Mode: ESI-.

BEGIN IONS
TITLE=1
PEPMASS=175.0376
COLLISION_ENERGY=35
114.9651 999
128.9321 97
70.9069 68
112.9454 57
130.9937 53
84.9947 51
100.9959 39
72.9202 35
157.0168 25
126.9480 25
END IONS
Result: Reads as inorganic or metal-containing ion. The spectrum may be mixed. Eluted at 17.2 min.

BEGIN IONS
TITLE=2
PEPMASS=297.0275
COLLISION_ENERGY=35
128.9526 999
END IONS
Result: Reads as inorganic or metal-containing ion. Eluted at 17.2 min.

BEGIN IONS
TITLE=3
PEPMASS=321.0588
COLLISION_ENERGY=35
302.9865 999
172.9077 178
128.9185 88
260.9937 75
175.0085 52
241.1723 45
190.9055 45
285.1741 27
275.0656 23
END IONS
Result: Reads as inorganic or metal-containing ion. Eluted at 17.4 min.

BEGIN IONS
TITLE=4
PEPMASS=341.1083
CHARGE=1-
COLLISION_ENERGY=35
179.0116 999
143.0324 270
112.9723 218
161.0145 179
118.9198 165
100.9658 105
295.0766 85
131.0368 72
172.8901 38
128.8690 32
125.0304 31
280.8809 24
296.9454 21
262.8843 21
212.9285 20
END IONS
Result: Best ion formula, uncertain: C12H21O11-. This scan alone may not settle the call. Some main peaks are unassigned, so the spectrum may be mixed. Eluted at 17.4 min.

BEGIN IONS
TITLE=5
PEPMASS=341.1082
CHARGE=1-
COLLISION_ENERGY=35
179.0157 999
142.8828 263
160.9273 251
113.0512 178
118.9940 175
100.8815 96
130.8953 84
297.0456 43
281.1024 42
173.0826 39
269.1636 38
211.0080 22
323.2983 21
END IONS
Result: Best ion formula, uncertain: C12H21O11-. Another ion of the same compound would help confirm this. Some main peaks are unassigned, so the spectrum may be mixed. Eluted at 17.5 min.

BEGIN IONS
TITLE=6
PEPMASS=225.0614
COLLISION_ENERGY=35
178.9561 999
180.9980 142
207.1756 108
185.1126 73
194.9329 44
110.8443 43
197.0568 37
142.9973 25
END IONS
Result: The ion is C7H13O8-. This scan alone may not settle the call. Some main peaks are unassigned, so the spectrum may be mixed. Eluted at 17.5 min.

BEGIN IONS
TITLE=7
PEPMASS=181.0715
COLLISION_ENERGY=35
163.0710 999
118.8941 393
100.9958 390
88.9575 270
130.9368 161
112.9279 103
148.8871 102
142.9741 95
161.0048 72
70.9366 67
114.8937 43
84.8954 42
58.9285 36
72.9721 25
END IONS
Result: Best ion formula, uncertain: C6H13O6-. This scan alone may not settle the call. Some main peaks are unassigned, so the spectrum may be mixed. Eluted at 17.6 min.

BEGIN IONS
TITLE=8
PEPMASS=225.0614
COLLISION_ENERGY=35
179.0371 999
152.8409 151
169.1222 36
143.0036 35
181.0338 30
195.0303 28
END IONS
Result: The ion is C7H13O8-. This scan alone may not settle the call. Some main peaks are unassigned, so the spectrum may be mixed. The spectrum may be mixed. Eluted at 17.6 min.

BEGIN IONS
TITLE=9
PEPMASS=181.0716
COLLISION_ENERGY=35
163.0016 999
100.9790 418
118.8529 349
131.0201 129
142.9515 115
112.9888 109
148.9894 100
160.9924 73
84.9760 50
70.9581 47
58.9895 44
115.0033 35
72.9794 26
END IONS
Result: Best ion formula, uncertain: C6H13O6-. Some main peaks are unassigned, so the spectrum may be mixed. Eluted at 17.6 min.

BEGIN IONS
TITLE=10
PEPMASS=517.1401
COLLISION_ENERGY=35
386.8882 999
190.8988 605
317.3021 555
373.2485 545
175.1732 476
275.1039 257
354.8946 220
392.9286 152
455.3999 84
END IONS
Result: Best ion formula, uncertain: C18H29O17-. This scan alone may not settle the call. Some main peaks are unassigned, so the spectrum may be mixed. The spectrum may be mixed. Eluted at 17.7 min.

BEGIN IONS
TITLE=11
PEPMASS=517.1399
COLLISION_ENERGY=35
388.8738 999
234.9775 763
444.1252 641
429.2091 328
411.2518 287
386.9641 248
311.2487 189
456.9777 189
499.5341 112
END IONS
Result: Best ion formula, uncertain: C18H29O17-. This scan alone may not settle the call. Some main peaks are unassigned, so the spectrum may be mixed. The spectrum may be mixed. Eluted at 17.8 min.

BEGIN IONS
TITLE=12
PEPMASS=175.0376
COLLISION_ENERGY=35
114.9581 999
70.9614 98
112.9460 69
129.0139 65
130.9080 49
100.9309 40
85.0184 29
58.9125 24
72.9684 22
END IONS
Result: Reads as inorganic or metal-containing ion. The spectrum may be mixed. Eluted at 17.8 min.

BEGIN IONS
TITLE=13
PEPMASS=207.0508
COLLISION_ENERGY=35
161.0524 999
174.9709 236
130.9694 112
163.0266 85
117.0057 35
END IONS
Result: The ion is C7H11O7-. This scan alone may not settle the call. Some main peaks are unassigned, so the spectrum may be mixed. Eluted at 17.8 min.

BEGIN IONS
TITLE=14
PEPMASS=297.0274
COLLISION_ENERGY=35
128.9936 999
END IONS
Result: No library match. Candidate ion formulas, none certain: C11H10N2O6P- (score 0.11, explains 69%). Eluted at 17.9 min.

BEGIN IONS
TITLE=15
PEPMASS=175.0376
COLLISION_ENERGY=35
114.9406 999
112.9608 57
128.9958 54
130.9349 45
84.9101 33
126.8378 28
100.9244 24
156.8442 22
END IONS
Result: Reads as inorganic or metal-containing ion. The spectrum may be mixed. Eluted at 18.0 min.

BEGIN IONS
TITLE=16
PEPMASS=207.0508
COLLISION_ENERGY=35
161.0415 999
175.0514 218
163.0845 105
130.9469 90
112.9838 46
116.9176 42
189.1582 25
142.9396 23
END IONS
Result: Best ion formula, uncertain: C7H11O7-. Eluted at 18.1 min.

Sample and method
Listed for the study as a whole: Petroselinum crispum, blank sample
MS platform: LTQ-FT (Thermo Fisher Scientific)
This injection: tissue: root; cultivar: Paramount; organism: Petroselinum crispum; treatment: cultivation shelf grown, 15N labeled
Data set: LC-MS analysis of parsley
